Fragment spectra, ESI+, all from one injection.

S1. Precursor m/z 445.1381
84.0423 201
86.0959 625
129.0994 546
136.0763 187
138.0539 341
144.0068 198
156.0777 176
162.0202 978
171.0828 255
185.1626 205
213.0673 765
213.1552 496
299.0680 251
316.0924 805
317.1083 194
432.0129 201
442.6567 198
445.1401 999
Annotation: Losses from the precursor: C5H7NO3 to 316.0924. Low-mass fragments fit 86.0959 C5H12N+. Often a marker: 86.0959 (leucine or isoleucine immonium); isomers are possible. RT = 214 s

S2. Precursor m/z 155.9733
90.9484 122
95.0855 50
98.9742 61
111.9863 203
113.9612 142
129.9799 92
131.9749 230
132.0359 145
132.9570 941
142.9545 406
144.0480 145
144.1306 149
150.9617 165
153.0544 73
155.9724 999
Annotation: Likely inorganic or metal-containing ion. This scan alone may not settle the call. Confidence 0.61. RT = 215 s

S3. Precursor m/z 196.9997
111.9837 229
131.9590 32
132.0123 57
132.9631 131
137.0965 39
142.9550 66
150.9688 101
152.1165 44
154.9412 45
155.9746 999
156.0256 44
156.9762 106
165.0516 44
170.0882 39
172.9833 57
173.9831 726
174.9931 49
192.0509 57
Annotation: Likely inorganic or metal-containing ion. Confidence 0.80. RT = 215 s

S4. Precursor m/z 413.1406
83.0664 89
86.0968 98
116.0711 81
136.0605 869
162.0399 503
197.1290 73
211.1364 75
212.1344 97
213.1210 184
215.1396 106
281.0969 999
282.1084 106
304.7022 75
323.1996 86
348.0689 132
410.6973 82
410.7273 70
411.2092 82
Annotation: [M+H]+ of C15H20N6O8, probably N6-Threonylcarbamoyladenosine, CC(O)C(NC(=O)Nc1ncnc2c1ncn2C1OC(CO)C(O)C1O)C(=O)O. Likely class: Purine nucleosides. Confidence 0.76. RT = 218 s.
Ranked candidates for C15H20N6O8 [M+H]+: N6-Threonylcarbamoyladenosine, CC(O)C(NC(=O)Nc1ncnc2c1ncn2C1OC(CO)C(O)C1O)C(=O)O (0.76); CC(O)C(NC(=O)Nc1ncnc2nc[nH]c12)C(=O)OC1OC(CO)C(O)C1O (0.03); none of these (0.21)
Peak assignments: 86.0968 = C5H12N+; 116.0711 = C5H10NO2+; 213.1210 = C10H17N2O3+

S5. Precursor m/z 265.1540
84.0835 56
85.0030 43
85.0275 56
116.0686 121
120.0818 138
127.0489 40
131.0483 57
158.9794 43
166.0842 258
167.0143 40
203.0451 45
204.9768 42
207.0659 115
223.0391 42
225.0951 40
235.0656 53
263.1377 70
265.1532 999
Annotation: Ion C14H21N2O3+, likely [M+H]+ of C14H20N2O3; structure open. RT = 219 s

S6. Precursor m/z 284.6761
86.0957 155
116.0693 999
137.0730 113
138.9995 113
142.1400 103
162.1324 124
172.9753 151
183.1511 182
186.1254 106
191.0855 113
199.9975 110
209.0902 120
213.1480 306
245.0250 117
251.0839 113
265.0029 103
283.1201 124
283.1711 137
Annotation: Not annotated. RT = 219 s

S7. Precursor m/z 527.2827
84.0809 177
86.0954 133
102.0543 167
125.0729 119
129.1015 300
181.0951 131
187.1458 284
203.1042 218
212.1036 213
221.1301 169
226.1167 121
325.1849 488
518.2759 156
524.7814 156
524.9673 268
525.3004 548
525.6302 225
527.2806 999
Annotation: Low-mass fragments fit 102.0543 C4H8NO2+, 86.0954 C5H12N+, 84.0809 C5H10N+. Often a marker: 86.0954 (leucine or isoleucine immonium), 84.0809 (lysine or pipecolate immonium); isomers are possible. RT = 221 s

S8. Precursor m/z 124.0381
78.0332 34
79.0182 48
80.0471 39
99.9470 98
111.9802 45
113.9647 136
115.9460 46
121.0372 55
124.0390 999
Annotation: Losses from the precursor: CO2 to 80.0471, CH2O2 to 78.0332. Low-mass fragments fit 79.0182 C5H3O+, 78.0332 C5H4N+. RT = 221 s

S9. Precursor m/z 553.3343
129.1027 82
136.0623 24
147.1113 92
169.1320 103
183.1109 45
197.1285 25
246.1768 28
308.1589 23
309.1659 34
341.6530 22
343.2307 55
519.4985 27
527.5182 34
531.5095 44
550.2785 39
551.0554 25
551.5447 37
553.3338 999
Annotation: Low-mass fragments fit 147.1113 C6H15N2O2+, 129.1027 C6H13N2O+. RT = 223 s

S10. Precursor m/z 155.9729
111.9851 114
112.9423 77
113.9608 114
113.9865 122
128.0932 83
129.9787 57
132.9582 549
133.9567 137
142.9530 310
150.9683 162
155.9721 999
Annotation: Likely inorganic or metal-containing ion. Confidence 0.80. RT = 224 s

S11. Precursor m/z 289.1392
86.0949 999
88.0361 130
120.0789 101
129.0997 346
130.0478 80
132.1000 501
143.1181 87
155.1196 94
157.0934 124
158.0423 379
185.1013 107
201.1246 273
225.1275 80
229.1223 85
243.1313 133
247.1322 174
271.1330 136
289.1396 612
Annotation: Ion C12H21N2O6+, likely [M+H]+ of C12H20N2O6; structure open. Likely class: Carboxylic acids and derivatives. Confidence 0.79. RT = 225 s.
Peak assignments: 86.0949 = C5H12N+; 120.0789 = C8H10N+ loss of C4H11NO6; 132.1000 = C6H14NO2+ loss of C6H7NO4; 143.1181 = C7H15N2O+ loss of C5H6O5; 243.1313 = C11H19N2O4+ loss of CH2O2; 289.1396 = precursor

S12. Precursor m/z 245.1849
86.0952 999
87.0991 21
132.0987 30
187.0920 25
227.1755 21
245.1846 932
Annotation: Tentatively Leucylleucine, CC(C)CC(N)C(=O)NC(CC(C)C)C(=O)O or a related isomer (C12H24N2O3, [M+H]+). Likely class: Carboxylic acids and derivatives. Confidence 0.56. RT = 226 s.
Ranked candidates for C12H24N2O3 [M+H]+: Leucylleucine, CC(C)CC(N)C(=O)NC(CC(C)C)C(=O)O (0.56); H-Leu-Ile-OH, CCC(C)C(NC(=O)C(N)CC(C)C)C(=O)O (0.05); H-Ile-Leu-OH, CCC(C)C(N)C(=O)NC(CC(C)C)C(=O)O (0.04); Isoleucylisoleucine, CCC(C)C(N)C(=O)NC(C(=O)O)C(C)CC (0.03); none of these (0.32)
Peak assignments: 86.0952 = C5H12N+ loss of C7H13NO3; 245.1846 = precursor

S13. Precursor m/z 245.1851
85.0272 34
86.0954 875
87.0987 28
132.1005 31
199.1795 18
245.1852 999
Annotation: Tentatively Leucylleucine, CC(C)CC(N)C(=O)NC(CC(C)C)C(=O)O or a related isomer (C12H24N2O3, [M+H]+). Likely class: Carboxylic acids and derivatives. Confidence 0.56. RT = 227 s.
Ranked candidates for C12H24N2O3 [M+H]+: Leucylleucine, CC(C)CC(N)C(=O)NC(CC(C)C)C(=O)O (0.56); H-Leu-Ile-OH, CCC(C)C(NC(=O)C(N)CC(C)C)C(=O)O (0.05); H-Ile-Leu-OH, CCC(C)C(N)C(=O)NC(CC(C)C)C(=O)O (0.04); Isoleucylisoleucine, CCC(C)C(N)C(=O)NC(C(=O)O)C(C)CC (0.03); none of these (0.32)
Peak assignments: 86.0954 = C5H12N+ loss of C7H13NO3; 245.1852 = precursor

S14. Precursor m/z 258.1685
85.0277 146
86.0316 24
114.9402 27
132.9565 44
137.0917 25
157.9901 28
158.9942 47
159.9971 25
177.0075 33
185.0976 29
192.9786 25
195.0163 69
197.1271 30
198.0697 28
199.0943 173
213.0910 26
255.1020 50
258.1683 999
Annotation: Composition C13H24NO4+; not identified further. This scan alone may not settle the call. RT = 227 s

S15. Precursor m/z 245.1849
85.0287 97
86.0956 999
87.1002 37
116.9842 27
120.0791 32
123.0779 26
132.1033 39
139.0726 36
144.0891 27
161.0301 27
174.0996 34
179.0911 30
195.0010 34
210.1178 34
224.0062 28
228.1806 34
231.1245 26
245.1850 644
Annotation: Best ion formula, uncertain: C12H25N2O3+. This scan alone may not settle the call. Confidence 0.90. RT = 228 s.
Peak assignments: 85.0287 = C4H5O2+ loss of C8H20N2O; 86.0956 = C5H12N+ loss of C7H13NO3; 245.1850 = precursor

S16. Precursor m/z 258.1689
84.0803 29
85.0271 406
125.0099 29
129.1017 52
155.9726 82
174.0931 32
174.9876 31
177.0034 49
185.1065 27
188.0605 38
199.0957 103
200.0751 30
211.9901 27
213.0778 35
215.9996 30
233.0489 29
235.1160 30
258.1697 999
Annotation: Best ion formula, uncertain: C13H24NO4+. Confidence 0.68. RT = 228 s.
Peak assignments: 84.0803 = C5H10N+ loss of C8H14O4; 85.0271 = C4H5O2+ loss of C9H19NO2; 199.0957 = C10H15O4+ loss of C3H9N; 258.1697 = precursor

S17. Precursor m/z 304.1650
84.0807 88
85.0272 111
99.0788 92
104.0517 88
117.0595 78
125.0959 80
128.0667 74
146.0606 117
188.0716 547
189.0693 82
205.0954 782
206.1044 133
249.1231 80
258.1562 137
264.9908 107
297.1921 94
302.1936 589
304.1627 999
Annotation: [M+H]+ of C16H21N3O3; probably Val-trp, CC(C)C(N)C(=O)NC(Cc1c[nH]c2ccccc12)C(=O)O or a near isomer. RT = 230 s

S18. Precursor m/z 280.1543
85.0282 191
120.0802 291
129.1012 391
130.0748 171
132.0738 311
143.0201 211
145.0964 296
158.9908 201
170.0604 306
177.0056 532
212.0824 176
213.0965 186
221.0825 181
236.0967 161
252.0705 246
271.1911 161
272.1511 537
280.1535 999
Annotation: Best ion formula, uncertain: C15H22NO4+. This scan alone may not settle the call. Much of the strong signal is not assigned to this ion. RT = 230 s

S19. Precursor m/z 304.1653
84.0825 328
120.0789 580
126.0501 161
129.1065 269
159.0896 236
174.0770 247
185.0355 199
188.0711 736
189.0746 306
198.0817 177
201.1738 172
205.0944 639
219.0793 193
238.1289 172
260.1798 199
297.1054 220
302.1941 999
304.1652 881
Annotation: Best ion formula, uncertain: C16H22N3O3+. RT = 232 s

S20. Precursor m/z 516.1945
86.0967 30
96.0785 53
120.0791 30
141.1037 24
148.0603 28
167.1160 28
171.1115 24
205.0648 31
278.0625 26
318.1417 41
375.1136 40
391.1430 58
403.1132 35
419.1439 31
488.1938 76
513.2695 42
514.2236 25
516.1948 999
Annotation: Low-mass fragments fit 86.0967 C5H12N+. Often a marker: 86.0967 (leucine or isoleucine immonium); isomers are possible. RT = 234 s

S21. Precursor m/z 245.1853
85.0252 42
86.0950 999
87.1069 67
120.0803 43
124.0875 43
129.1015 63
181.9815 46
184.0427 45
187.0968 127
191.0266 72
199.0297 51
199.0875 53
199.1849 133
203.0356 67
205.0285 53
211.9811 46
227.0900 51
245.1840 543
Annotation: Ion C12H25N2O3+, likely [M+H]+ of C12H24N2O3; structure open. Likely class: Carboxylic acids and derivatives. Confidence 0.86. RT = 234 s.
Peak assignments: 86.0950 = C5H12N+ loss of C7H13NO3; 120.0803 = C8H10N+ loss of C4H15NO3; 129.1015 = C6H13N2O+ loss of C6H12O2; 245.1840 = precursor

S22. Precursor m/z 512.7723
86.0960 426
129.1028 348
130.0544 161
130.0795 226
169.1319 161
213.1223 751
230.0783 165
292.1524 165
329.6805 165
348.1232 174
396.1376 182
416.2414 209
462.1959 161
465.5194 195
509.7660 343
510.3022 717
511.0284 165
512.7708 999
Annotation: Low-mass fragments fit 129.1028 C6H13N2O+, 86.0960 C5H12N+. Often a marker: 86.0960 (leucine or isoleucine immonium); isomers are possible. RT = 237 s

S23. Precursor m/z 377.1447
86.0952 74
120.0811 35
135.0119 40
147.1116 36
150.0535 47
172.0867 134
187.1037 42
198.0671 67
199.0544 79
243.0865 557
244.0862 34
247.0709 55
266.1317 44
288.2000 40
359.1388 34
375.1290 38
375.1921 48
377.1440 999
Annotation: [M+H]+ of C17H20N4O6; best candidate, uncertain: Riboflavin, Cc1cc2nc3c(=O)[nH]c(=O)nc-3n(CC(O)C(O)C(O)CO)c2cc1C. Likely class: Pteridines and derivatives. Confidence 0.58. RT = 238 s.
Ranked candidates for C17H20N4O6 [M+H]+: Riboflavin, Cc1cc2nc3c(=O)[nH]c(=O)nc-3n(CC(O)C(O)C(O)CO)c2cc1C (0.58); Cc1ccc2c(nc3c(=O)[nH]c(=O)nc-3n2CC(O)C(O)C(O)CO)c1C (0.05); none of these (0.37)
Peak assignments: 86.0952 = C5H12N+; 120.0811 = C8H10N+; 147.1116 = C6H15N2O2+; 150.0535 = C8H8NO2+; 172.0867 = C10H10N3+; 244.0862 = C16H10N3+ loss of CH11NO6; 247.0709 = C12H11N2O4+ loss of C5H10N2O2; 377.1440 = precursor

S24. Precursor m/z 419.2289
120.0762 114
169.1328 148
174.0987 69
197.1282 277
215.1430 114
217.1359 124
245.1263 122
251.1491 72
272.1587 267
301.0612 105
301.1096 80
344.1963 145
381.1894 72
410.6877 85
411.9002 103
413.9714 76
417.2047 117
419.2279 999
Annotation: Losses from the precursor: C2H5NO2 to 344.1963. RT = 242 s

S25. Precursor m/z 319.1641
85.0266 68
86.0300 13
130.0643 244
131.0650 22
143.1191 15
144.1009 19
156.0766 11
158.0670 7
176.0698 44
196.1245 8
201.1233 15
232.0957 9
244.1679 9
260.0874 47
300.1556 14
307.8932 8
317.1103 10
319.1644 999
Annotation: [M+H]+ of C17H22N2O4; best candidate, uncertain: C[N+](C)(C)CC(CC(=O)[O-])OC(=O)Cc1c[nH]c2ccccc12. Confidence 0.60. RT = 243 s.
Ranked candidates for C17H22N2O4 [M+H]+: C[N+](C)(C)CC(CC(=O)[O-])OC(=O)Cc1c[nH]c2ccccc12 (0.60); none of these (0.40)
Peak assignments: 130.0643 = C9H8N+ loss of C8H15NO4; 144.1009 = C7H14NO2+ loss of C10H9NO2; 176.0698 = C10H10NO2+ loss of C7H13NO2; 201.1233 = C9H17N2O3+ loss of C8H6O; 319.1644 = precursor

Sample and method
Source: Mus musculus
Mass spectrometer: maXis
Health: autism spectrum disorder model
Dataset: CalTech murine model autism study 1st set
